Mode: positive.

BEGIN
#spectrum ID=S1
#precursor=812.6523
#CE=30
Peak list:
184.0732: 1.00 <C5H15NO4P+>
END
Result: Tentative composition C47H91NO7P+. Eluted at 16.2 min.

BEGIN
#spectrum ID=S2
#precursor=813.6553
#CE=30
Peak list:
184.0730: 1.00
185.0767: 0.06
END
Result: Tentative composition C47H91NO7P+. Eluted at 16.2 min.

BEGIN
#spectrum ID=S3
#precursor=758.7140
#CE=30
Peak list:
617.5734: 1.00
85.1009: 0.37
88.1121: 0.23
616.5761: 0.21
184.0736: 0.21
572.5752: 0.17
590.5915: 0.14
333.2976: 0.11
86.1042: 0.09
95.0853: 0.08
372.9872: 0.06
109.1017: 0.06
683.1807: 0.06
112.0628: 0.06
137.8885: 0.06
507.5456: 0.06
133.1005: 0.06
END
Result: By mass alone: 133.1005 C10H13+, 95.0853 C7H11+, 88.1121 C5H14N+, 85.1009 C6H13+. Candidate ion formulas, none certain: C48H92N3O3+ 0.12. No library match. The spectrum may be mixed. Eluted at 16.2 min.

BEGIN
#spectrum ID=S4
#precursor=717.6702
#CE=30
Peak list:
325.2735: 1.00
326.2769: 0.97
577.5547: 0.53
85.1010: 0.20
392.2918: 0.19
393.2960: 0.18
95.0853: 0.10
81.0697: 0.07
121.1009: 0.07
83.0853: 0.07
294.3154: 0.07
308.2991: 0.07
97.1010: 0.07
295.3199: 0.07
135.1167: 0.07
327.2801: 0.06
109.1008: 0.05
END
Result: By mass alone: 135.1167 C10H15+, 121.1009 C9H13+, 109.1008 C8H13+, 97.1010 C7H13+, 95.0853 C7H11+, 85.1010 C6H13+, 83.0853 C6H11+, 81.0697 C6H9+. No confident formula. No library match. The spectrum may be mixed. Eluted at 16.1 min.

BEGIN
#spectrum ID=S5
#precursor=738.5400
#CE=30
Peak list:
695.4974: 1.00 <C38H73NaO7P+ (C2H5N lost)>
164.0079: 0.84 <C2H8NNaO4P+>
120.9657: 0.69
307.3001: 0.35
575.5404: 0.31
738.5408: 0.29 <C40H78NNaO7P+ (precursor)>
427.2223: 0.22 <C20H37NaO6P+>
81.0696: 0.17 <C6H9+>
597.5269: 0.15
95.0852: 0.14 <C7H11+>
109.1017: 0.12 <C8H13+>
135.1169: 0.11 <C10H15+>
145.9976: 0.09 <C2H6NNaO3P+>
165.1649: 0.09
304.1939: 0.09
721.1758: 0.09
240.2727: 0.09
204.8068: 0.08
END
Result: Ion C40H78NNaO7P+, likely [M+Na]+ of C40H78NO7P; structure open. Likely class: Glycerophospholipids. Eluted at 16.2 min.

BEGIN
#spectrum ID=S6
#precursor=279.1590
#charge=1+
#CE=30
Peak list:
149.0233: 1.00 <C8H5O3+>
51.2796: 0.10
236.3556: 0.09
54.2290: 0.08
181.6834: 0.08
END
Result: Ion C16H23O4+, likely [M+H]+ of C16H22O4; structure open. Likely class: Benzene and substituted derivatives. This scan alone may not settle the call. Eluted at 16.2 min.
Ranked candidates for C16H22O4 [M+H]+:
Dibutyl phthalate, CCCCOC(=O)c1ccccc1C(=O)OCCCC, p=29%
Diisobutyl phthalate, CC(C)COC(=O)c1ccccc1C(=O)OCC(C)C, p=17%
Octyl hydrogen phthalate, CCCCCCCCOC(=O)c1ccccc1C(=O)O, p=3%
not listed, p=51%

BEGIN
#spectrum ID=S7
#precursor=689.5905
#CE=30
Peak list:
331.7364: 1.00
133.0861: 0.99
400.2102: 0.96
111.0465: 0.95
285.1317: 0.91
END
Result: Composition C43H78NO5+; not identified further. What was isolated is the M+1 isotope of that ion. Eluted at 16.2 min.

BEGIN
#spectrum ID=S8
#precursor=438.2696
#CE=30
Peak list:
89.0594: 1.00 <C4H9O2+>
133.0858: 0.91 <C6H13O3+>
242.1273: 0.55
176.0959: 0.51
239.1488: 0.50 <C10H23O6+>
174.1053: 0.47
164.0182: 0.42 <C4H6NO6+>
96.0341: 0.40
END
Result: Tentative composition C20H40NO9+. The call may need more than this one scan. The spectrum may be mixed. Eluted at 16.2 min.

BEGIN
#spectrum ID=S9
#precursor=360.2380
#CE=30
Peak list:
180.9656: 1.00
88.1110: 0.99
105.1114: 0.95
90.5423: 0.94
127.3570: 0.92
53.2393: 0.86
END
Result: Tentative composition C18H34NO6+. This scan alone may not settle the call. Much of the strong signal is not assigned to this ion. The spectrum may be mixed. Eluted at 16.1 min.

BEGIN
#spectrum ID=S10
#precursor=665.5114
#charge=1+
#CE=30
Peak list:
665.5111: 1.00 <C41H70NaO5+ (precursor)>
73.9459: 0.06
381.2388: 0.04 <C23H34NaO3+>
325.2138: 0.03 <C20H30NaO2+>
341.3045: 0.03 <C21H41O3+>
497.2707: 0.01
359.2574: 0.01 <C23H35O3+>
553.3350: 0.01
363.2874: 0.01
552.3340: 0.01
496.2688: 0.01
END
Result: Composition C41H70NaO5+; not identified further. Eluted at 16.2 min.

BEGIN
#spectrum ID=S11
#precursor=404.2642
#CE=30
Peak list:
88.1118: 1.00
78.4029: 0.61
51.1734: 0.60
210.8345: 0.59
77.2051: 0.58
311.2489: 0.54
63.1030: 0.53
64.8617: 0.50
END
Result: Tentative composition C20H38NO7+. Another ion of the same compound would help confirm this. Much of the strong signal is not assigned to this ion. Eluted at 16.1 min.

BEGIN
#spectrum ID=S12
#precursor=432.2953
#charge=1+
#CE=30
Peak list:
88.1119: 1.00 <C5H14N+>
59.0603: 0.27
82.8438: 0.27
135.0800: 0.25 <C9H11O+>
140.2627: 0.25
END
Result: Tentative composition C22H42NO7+. This scan alone may not settle the call. The spectrum may be mixed. Eluted at 16.2 min.

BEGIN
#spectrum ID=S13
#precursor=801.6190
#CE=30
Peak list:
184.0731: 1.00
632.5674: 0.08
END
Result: [M+H]+ of C45H86NO8P; a weak lead is CCCCCC=CCC=CCCCCCCCC(=O)OC(COC(=O)CCCCCCCCCCCCCCCCCCC)COP(=O)(O)OCCN(C)C or something close to it. What was isolated is the M+1 isotope of that ion. Eluted at 16.2 min.

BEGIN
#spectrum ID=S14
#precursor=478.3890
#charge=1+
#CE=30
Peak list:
88.1119: 1.00 <C5H14N+>
59.0603: 0.10
181.2307: 0.07
260.8896: 0.07
75.1051: 0.07
97.0646: 0.06 <C6H9O+>
END
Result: Tentative composition C29H52NO4+. The spectrum may be mixed. Eluted at 16.2 min.

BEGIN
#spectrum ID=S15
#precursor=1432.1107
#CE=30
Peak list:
325.2737: 1.00 <C20H37O3+>
392.2926: 0.29 <C20H43NO4P+>
575.5427: 0.11
294.3156: 0.10 <C20H40N+>
487.7464: 0.09
184.0746: 0.08 <C12H10NO+>
455.2761: 0.08 <C21H44O8P+>
216.9232: 0.07
END
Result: Tentative composition C80H157N2O14P2+. Eluted at 16.2 min.

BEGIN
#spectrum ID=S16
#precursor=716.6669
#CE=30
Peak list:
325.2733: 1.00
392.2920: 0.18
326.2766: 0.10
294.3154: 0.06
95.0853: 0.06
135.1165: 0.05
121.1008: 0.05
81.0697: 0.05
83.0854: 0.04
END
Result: By mass alone: 95.0853 C7H11+. Candidate ion formulas, none certain: C43H91NO4P+ 0.12. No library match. The spectrum may be mixed. Eluted at 16.2 min.

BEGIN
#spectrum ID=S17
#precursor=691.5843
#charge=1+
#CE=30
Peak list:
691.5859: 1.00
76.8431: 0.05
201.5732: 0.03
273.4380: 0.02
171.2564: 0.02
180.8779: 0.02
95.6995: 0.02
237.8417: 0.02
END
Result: Tentative composition C41H80NaO6+. Another ion of the same compound would help confirm this. Eluted at 16.2 min.

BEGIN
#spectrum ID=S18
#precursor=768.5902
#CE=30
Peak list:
250.2527: 1.00 <C17H32N+>
588.5707: 0.20 <C39H74NO2+>
238.2526: 0.17 <C16H32N+>
268.2632: 0.08 <C17H34NO+>
590.5865: 0.08 <C39H76NO2+>
576.5714: 0.05 <C38H74NO2+>
606.5820: 0.04 <C39H76NO3+>
END
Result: Tentative composition C44H83NO7P+. This scan alone may not settle the call. The spectrum may be mixed. Eluted at 16.1 min.

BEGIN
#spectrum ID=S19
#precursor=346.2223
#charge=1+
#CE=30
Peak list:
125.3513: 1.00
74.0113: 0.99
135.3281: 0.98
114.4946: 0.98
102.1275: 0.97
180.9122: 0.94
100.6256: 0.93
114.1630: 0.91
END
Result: Tentative composition C17H32NO6+. This scan alone may not settle the call. Much of the strong signal is not assigned to this ion. Eluted at 16.2 min.

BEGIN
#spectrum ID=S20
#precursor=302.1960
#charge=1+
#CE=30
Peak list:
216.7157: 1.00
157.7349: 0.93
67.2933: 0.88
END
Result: Tentative composition C15H28NO5+. This scan alone may not settle the call. Much of the strong signal is not assigned to this ion. Eluted at 16.2 min.

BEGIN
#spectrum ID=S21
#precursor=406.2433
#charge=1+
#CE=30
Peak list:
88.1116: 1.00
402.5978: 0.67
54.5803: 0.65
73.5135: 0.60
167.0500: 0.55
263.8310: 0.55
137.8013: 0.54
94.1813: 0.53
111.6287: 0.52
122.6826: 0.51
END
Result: Tentative composition C19H36NO8+. This scan alone may not settle the call. Much of the strong signal is not assigned to this ion. Eluted at 16.2 min.

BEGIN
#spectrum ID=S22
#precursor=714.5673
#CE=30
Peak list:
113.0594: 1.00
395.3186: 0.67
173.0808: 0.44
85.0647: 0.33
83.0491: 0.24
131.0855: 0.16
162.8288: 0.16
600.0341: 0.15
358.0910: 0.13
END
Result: By mass alone: 173.0808 C8H13O4+, 131.0855 C10H11+, 113.0594 C6H9O2+, 85.0647 C5H9O+, 83.0491 C5H7O+. No confident formula. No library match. The spectrum may be mixed. Eluted at 16.2 min.

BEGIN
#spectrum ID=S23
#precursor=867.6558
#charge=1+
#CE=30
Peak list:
184.0732: 1.00 <C5H15NO4P+>
185.0760: 0.21
186.0770: 0.10
END
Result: Tentative composition C49H92N2O8P+. Eluted at 16.2 min.

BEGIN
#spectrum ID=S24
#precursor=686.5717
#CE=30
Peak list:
113.0593: 1.00 <C6H9O2+>
173.0807: 0.53 <C8H13O4+>
367.3196: 0.37 <C23H43O3+>
83.0488: 0.17 <C5H7O+>
95.0489: 0.15 <C6H7O+>
85.0647: 0.14 <C5H9O+>
95.0851: 0.09 <C7H11+>
97.1011: 0.08 <C7H13+>
81.0699: 0.07 <C6H9+>
111.1165: 0.07 <C8H15+>
201.1631: 0.07 <C15H21+>
359.2575: 0.06 <C23H35O3+>
267.2134: 0.05
131.0859: 0.05 <C10H11+>
83.0857: 0.05 <C6H11+>
123.1159: 0.05 <C9H15+>
147.1159: 0.04 <C11H15+>
119.0850: 0.04 <C9H11+>
END
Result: Tentative composition C43H76NO5+. The spectrum may be mixed. Eluted at 16.2 min.

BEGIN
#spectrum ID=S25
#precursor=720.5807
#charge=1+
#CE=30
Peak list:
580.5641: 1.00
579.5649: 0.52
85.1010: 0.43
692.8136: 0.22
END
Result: A weak lead: PE O-35:1, C40H80NO7P, [M+H]+. What was isolated is the M+2 isotope of that ion. Eluted at 16.1 min.

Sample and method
Organism: Caenorhabditis elegans
Acquired on: Thermo Orbitrap ID-X Tribrid
Study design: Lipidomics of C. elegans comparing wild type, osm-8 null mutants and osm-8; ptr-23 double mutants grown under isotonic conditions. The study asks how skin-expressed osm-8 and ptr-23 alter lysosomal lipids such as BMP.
This injection: genotype: wild type; medium: NGM plates with OP50, 51 mM NaCl; material: whole worms (day 1 adults); method: positive mode lipidomics, C18; time: day 1 adult
Dataset: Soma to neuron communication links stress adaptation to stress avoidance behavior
